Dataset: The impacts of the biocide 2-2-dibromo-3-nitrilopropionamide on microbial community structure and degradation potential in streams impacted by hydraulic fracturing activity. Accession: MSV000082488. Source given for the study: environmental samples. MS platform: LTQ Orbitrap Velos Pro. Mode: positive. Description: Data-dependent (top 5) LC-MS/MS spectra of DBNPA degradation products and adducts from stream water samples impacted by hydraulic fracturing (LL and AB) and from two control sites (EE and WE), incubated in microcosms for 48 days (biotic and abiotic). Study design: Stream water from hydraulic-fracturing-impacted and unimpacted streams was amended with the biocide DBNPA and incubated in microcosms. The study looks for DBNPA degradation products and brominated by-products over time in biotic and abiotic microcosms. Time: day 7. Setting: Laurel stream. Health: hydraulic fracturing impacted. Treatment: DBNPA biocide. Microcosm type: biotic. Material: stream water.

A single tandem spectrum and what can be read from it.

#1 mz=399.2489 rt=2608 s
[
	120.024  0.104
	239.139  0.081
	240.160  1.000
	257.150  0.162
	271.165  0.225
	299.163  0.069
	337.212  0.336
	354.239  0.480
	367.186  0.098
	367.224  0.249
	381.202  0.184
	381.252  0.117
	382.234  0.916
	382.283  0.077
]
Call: Unknown.
